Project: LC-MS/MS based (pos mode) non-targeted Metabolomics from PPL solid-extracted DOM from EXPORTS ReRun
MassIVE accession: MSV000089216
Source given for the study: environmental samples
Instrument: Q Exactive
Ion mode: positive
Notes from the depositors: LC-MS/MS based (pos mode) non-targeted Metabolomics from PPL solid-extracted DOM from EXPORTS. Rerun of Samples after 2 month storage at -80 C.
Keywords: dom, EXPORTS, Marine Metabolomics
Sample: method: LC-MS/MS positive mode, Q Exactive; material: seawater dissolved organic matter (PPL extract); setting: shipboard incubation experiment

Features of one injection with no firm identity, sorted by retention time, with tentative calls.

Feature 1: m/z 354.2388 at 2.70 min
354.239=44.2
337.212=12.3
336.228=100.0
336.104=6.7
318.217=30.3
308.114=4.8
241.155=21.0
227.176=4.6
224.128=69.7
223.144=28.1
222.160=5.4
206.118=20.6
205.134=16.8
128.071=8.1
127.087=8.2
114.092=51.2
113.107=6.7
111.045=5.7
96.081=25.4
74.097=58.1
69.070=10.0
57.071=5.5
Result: Ion formula C18H32N3O4+; adduct and structure open. Estimated probability 0.99.
Assigned peaks: 354.239 C18H32N3O4+ (precursor); 337.212 C18H29N2O4+ (NH3 lost); 241.155 C12H21N2O3+; 227.176 C12H23N2O2+; 224.128 C12H18NO3+; 223.144 C12H19N2O2+; 222.160 C12H20N3O+; 206.118 C12H16NO2+; 205.134 C12H17N2O+; 128.071 C6H10NO2+; 127.087 C6H11N2O+; 114.092 C6H12NO+; 113.107 C6H13N2+; 111.045 C6H7O2+; 96.081 C6H10N+; 74.097 C4H12N+; 69.070 C5H9+; 57.071 C4H9+

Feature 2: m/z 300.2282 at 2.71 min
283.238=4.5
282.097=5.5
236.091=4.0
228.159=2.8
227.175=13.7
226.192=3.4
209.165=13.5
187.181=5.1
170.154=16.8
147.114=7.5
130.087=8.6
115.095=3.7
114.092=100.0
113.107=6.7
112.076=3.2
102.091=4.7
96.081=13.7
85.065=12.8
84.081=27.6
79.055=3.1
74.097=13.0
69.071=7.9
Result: Best ion formula, uncertain: C15H30N3O3+. Estimated probability 0.52.
Assigned peaks: 227.175 C12H23N2O2+ (C3H7NO lost); 209.165 C12H21N2O+ (C3H9NO2 lost); 187.181 C10H23N2O+; 170.154 C10H20NO+; 147.114 C6H15N2O2+; 130.087 C6H12NO2+; 114.092 C6H12NO+; 113.107 C6H13N2+; 102.091 C5H12NO+; 96.081 C6H10N+; 85.065 C5H9O+; 84.081 C5H10N+; 74.097 C4H12N+; 69.071 C5H9+

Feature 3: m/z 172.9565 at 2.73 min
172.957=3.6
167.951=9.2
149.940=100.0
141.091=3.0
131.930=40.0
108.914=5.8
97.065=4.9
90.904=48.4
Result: Likely inorganic or metal-containing ion. Estimated probability 0.80.

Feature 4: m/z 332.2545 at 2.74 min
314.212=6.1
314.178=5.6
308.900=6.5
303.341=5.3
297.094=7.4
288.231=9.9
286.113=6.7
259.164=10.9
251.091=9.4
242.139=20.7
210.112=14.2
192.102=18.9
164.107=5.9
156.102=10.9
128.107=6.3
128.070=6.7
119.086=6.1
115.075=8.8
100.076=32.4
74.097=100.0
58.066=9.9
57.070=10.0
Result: Low-mass fragments fit 156.102 C8H14NO2+, 128.107 C7H14NO+, 119.086 C9H11+, 115.075 C6H11O2+, 100.076 C5H10NO+, 74.097 C4H12N+, 58.066 C3H8N+, 57.070 C4H9+. Formula candidates: C16H34N3O4+, score 0.22. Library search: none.

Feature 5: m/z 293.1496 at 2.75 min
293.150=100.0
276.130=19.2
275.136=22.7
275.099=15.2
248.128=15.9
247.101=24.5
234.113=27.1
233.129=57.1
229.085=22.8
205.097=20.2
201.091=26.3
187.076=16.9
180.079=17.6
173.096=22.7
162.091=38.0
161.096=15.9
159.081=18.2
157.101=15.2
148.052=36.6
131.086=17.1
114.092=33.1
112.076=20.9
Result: Ion C15H21N2O4+, likely [M+H]+ of C15H20N2O4; structure open. Estimated probability 0.82.
Assigned peaks: 293.150 C15H21N2O4+ (precursor); 234.113 C13H16NO3+ (C2H5NO lost); 233.129 C13H17N2O2+ (C2H4O2 lost); 205.097 C11H13N2O2+ (C4H8O2 lost); 201.091 C13H13O2+ (C2H8N2O2 lost); 187.076 C12H11O2+; 180.079 C10H12O3+•; 173.096 C12H13O+; 162.091 C10H12NO+; 161.096 C11H13O+; 159.081 C11H11O+; 157.101 C12H13+; 148.052 C9H8O2+•; 131.086 C10H11+; 114.092 C6H12NO+; 112.076 C6H10NO+

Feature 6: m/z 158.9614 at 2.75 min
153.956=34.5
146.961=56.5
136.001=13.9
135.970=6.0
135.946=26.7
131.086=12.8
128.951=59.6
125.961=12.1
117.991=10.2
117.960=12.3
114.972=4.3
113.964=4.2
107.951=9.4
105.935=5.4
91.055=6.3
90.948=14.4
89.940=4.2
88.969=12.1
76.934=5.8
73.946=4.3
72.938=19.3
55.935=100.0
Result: Likely inorganic or metal-containing ion. Estimated probability 0.80.

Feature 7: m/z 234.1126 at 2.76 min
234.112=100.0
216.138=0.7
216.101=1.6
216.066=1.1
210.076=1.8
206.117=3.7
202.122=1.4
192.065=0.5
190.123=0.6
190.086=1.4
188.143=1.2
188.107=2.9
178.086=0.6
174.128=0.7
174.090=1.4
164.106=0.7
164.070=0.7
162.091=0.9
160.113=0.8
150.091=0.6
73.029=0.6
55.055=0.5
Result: Ion formula C13H16NO3+; adduct and structure open. A better scan would help confirm this.

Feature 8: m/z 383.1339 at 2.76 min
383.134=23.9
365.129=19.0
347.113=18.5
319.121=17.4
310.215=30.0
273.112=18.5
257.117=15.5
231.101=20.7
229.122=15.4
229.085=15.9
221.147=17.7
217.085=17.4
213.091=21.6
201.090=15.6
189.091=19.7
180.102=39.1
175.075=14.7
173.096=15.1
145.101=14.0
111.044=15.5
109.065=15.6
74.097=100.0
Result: Best ion formula, uncertain: C18H23O9+. A better scan would help confirm this.

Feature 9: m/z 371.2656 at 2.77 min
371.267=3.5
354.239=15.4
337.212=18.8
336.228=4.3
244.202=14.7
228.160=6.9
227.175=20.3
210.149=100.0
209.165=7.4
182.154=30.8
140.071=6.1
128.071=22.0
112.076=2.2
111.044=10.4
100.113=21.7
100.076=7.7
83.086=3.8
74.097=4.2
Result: Likely N'-[6-[(6-amino-6-oxohexanoyl)amino]hexyl]hexanediamide, NC(=O)CCCCC(=O)NCCCCCCNC(=O)CCCCC(N)=O (C18H34N4O4, [M+H]+). Estimated probability 0.76.
Assigned peaks: 371.267 C18H35N4O4+ (precursor); 244.202 C12H26N3O2+ (*NCCCCCCNC(=O)CCCCC(N)=O); 228.160 C12H22NO3+; 227.175 C12H23N2O2+ (*CCCCCCNC(=O)CCCCC(N)=O); 210.149 C12H20NO2+; 209.165 C12H21N2O+; 182.154 C11H20NO+; 140.071 C7H10NO2+; 128.071 C6H10NO2+ (*C(=O)CCCCC(N)=O); 111.044 C6H7O2+; 100.113 C6H14N+; 100.076 C5H10NO+ (*CCCCC(N)=O); 74.097 C4H12N+
Candidates for C18H34N4O4 [M+H]+, with the chance of each: N'-[6-[(6-amino-6-oxohexanoyl)amino]hexyl]hexanediamide, NC(=O)CCCCC(=O)NCCCCCCNC(=O)CCCCC(N)=O 0.76; something else 0.24

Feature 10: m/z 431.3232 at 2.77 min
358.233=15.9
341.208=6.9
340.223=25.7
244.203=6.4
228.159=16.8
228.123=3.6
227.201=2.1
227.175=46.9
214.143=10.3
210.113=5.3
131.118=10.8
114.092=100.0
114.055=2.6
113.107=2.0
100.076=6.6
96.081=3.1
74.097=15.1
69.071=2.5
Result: Low-mass fragments fit 131.118 C6H15N2O+, 114.092 C6H12NO+, 100.076 C5H10NO+, 74.097 C4H12N+. No confident formula. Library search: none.

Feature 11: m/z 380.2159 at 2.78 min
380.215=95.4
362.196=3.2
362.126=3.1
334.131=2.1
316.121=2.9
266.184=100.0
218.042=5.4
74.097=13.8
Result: Ion C17H31N3NaO5+, likely [M+Na]+ of C17H31N3O5; structure open. Another ion of the same compound would help confirm this. Estimated probability 0.74.
Assigned peaks: 380.215 C17H31N3NaO5+ (precursor); 266.184 C12H25N3NaO2+; 74.097 C4H12N+

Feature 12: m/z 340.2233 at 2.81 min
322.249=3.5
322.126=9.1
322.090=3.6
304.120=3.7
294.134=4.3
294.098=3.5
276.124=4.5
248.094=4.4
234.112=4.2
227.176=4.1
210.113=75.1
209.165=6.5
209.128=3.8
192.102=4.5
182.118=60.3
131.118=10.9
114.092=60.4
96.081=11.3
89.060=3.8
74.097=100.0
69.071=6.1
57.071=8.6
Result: Ion C17H30N3O4+, likely [M+H]+ of C17H29N3O4; structure open. Estimated probability 0.83.
Assigned peaks: 227.176 C12H23N2O2+; 210.113 C11H16NO3+; 209.165 C12H21N2O+; 192.102 C11H14NO2+; 182.118 C10H16NO2+; 131.118 C6H15N2O+; 114.092 C6H12NO+; 96.081 C6H10N+; 74.097 C4H12N+; 69.071 C5H9+; 57.071 C4H9+

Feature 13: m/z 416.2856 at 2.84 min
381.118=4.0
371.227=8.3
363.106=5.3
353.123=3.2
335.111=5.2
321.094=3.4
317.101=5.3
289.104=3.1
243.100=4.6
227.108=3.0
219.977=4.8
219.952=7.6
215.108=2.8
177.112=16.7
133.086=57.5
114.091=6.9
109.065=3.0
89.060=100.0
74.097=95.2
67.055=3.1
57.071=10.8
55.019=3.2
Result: Best ion formula, uncertain: C18H42NO9+. Estimated probability 0.57.
Assigned peaks: 177.112 C8H17O4+; 133.086 C6H13O3+; 89.060 C4H9O2+; 57.071 C4H9+

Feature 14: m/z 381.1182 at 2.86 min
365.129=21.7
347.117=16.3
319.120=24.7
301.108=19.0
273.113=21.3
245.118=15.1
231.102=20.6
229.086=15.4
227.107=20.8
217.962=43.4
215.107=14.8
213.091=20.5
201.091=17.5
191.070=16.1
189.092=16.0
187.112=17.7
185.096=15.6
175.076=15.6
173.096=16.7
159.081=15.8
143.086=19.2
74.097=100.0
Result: Best ion formula, uncertain: C18H21O9+. Estimated probability 0.60.
Assigned peaks: 301.108 C17H17O5+ (CH4O4 lost); 273.113 C16H17O4+; 245.118 C15H17O3+; 231.102 C14H15O3+; 229.086 C14H13O3+; 227.107 C15H15O2+; 215.107 C14H15O2+; 201.091 C13H13O2+; 191.070 C11H11O3+; 189.092 C12H13O2+; 187.112 C13H15O+; 185.096 C13H13O+; 175.076 C11H11O2+; 173.096 C12H13O+; 159.081 C11H11O+; 143.086 C11H11+

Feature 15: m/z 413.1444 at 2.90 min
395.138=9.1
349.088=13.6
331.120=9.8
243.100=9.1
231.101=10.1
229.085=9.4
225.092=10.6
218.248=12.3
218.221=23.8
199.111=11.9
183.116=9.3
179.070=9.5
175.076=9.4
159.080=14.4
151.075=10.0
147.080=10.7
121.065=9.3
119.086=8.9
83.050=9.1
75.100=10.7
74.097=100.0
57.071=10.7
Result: Best ion formula, uncertain: C19H25O10+. Some main peaks are unassigned, so the spectrum may be mixed.

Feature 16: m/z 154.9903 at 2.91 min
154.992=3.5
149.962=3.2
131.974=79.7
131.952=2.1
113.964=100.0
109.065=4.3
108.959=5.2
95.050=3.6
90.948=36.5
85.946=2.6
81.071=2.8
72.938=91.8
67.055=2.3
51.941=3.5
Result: Likely inorganic or metal-containing ion. Estimated probability 0.80.

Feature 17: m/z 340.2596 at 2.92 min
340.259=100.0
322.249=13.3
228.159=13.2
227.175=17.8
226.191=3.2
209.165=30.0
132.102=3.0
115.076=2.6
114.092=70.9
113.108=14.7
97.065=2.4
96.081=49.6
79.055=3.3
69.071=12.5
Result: Likely O=C1CCCCCNC(=O)CCCCCNC(=O)CCCCCN1 (C18H33N3O3, [M+H]+). Estimated probability 0.70.
Assigned peaks: 340.259 C18H34N3O3+ (precursor); 228.159 C12H22NO3+; 227.175 C12H23N2O2+; 226.191 C12H24N3O+; 209.165 C12H21N2O+; 132.102 C6H14NO2+; 114.092 C6H12NO+; 113.108 C6H13N2+; 96.081 C6H10N+; 79.055 C6H7+; 69.071 C5H9+
Candidates, with the chance of each: O=C1CCCCCNC(=O)CCCCCNC(=O)CCCCCN1 as [M+H]+ 0.70; 6-[6-(6-aminohexanoylamino)hexanoylamino]hexanoic acid, NCCCCCC(=O)NCCCCCC(=O)NCCCCCC(=O)O as [M+H-H2O]+ 0.05; something else 0.25

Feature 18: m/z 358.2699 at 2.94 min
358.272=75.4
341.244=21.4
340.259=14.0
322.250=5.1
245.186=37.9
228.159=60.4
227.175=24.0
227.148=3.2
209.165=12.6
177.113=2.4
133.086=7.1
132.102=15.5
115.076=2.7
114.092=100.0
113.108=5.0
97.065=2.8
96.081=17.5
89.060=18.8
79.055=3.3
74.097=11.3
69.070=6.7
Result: Likely 6-[6-(6-aminohexanoylamino)hexanoylamino]hexanoic acid, NCCCCCC(=O)NCCCCCC(=O)NCCCCCC(=O)O (C18H35N3O4, [M+H]+). Estimated probability 0.70.
Assigned peaks: 358.272 C18H36N3O4+ (precursor); 341.244 C18H33N2O4+ (NH3 lost); 322.250 C18H32N3O2+ (2 H2O lost); 245.186 C12H25N2O3+ (*NCCCCCC(=O)NCCCCCC(=O)O); 228.159 C12H22NO3+ (*CCCCCC(=O)NCCCCCC(=O)O); 209.165 C12H21N2O+; 132.102 C6H14NO2+ (*NCCCCCC(=O)O); 114.092 C6H12NO+ (*C(=O)CCCCCN); 113.108 C6H13N2+; 96.081 C6H10N+; 74.097 C4H12N+ (*CCCCN); 69.070 C5H9+
Candidates for C18H35N3O4 [M+H]+, with the chance of each: 6-[6-(6-aminohexanoylamino)hexanoylamino]hexanoic acid, NCCCCCC(=O)NCCCCCC(=O)NCCCCCC(=O)O 0.70; something else 0.30

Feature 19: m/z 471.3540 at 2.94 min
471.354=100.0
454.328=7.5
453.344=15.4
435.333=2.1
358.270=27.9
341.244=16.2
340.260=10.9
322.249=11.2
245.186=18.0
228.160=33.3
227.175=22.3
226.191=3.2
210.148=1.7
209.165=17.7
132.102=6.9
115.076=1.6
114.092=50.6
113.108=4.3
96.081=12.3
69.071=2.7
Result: Likely NCCCCCC(=O)NCCCCCC(=O)NCCCCCC(=O)NCCCCCC(=O)O (C24H46N4O5, [M+H]+). Estimated probability 0.77.
Assigned peaks: 471.354 C24H47N4O5+ (precursor); 454.328 C24H44N3O5+ (NH3 lost); 453.344 C24H45N4O4+ (H2O lost); 341.244 C18H33N2O4+ (*CCCCCC(=O)NCCCCCC(=O)NCCCCCC(=O)O); 340.260 C18H34N3O3+ (*C(=O)CCCCCNC(=O)CCCCCNC(=O)CCCCCN); 322.249 C18H32N3O2+; 245.186 C12H25N2O3+ (*NCCCCCC(=O)NCCCCCC(=O)O); 228.160 C12H22NO3+ (*CCCCCC(=O)NCCCCCC(=O)O); 227.175 C12H23N2O2+ (*C(=O)CCCCCNC(=O)CCCCCN); 226.191 C12H24N3O+; 209.165 C12H21N2O+; 132.102 C6H14NO2+ (*NCCCCCC(=O)O); 114.092 C6H12NO+ (*C(=O)CCCCCN); 113.108 C6H13N2+; 96.081 C6H10N+; 69.071 C5H9+
Candidates for C24H46N4O5 [M+H]+, with the chance of each: NCCCCCC(=O)NCCCCCC(=O)NCCCCCC(=O)NCCCCCC(=O)O 0.77; something else 0.23

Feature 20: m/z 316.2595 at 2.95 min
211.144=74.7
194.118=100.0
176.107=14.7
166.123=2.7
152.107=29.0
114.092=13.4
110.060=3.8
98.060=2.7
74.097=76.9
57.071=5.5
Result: Low-mass fragments fit 152.107 C9H14NO+, 114.092 C6H12NO+, 74.097 C4H12N+. Formula candidates: C16H34N3O3+, score 0.08. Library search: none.

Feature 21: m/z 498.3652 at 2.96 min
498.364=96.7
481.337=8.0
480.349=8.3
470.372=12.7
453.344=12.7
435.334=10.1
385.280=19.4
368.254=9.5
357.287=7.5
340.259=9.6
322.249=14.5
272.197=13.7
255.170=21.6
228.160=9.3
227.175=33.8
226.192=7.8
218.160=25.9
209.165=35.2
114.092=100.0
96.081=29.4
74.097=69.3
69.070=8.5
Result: Best ion formula, uncertain: C25H48N5O5+. Estimated probability 0.52.
Assigned peaks: 498.364 C25H48N5O5+ (precursor); 470.372 C24H48N5O4+ (CO lost); 453.344 C24H45N4O4+ (CH3NO lost); 435.334 C24H43N4O3+ (CH5NO2 lost); 357.287 C18H37N4O3+; 272.197 C13H26N3O3+; 228.160 C12H22NO3+; 226.192 C12H24N3O+; 209.165 C12H21N2O+; 114.092 C6H12NO+; 96.081 C6H10N+; 74.097 C4H12N+; 69.070 C5H9+

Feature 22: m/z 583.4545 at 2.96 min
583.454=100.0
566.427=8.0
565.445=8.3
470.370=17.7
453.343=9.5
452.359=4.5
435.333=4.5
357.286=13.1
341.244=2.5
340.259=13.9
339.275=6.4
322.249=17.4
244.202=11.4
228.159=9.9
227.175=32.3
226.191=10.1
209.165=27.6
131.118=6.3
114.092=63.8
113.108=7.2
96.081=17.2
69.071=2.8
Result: Ion C30H59N6O5+, likely [M+H]+ of C30H58N6O5; structure open. Estimated probability 0.72.
Assigned peaks: 583.454 C30H59N6O5+ (precursor); 565.445 C30H57N6O4+ (H2O lost); 340.259 C16H32N6O2+•; 322.249 C16H30N6O+•; 244.202 C12H26N3O2+; 228.159 C12H22NO3+; 227.175 C12H23N2O2+; 226.191 C12H24N3O+; 209.165 C12H21N2O+; 131.118 C6H15N2O+; 114.092 C6H12NO+; 113.108 C6H13N2+; 96.081 C6H10N+; 69.071 C5H9+
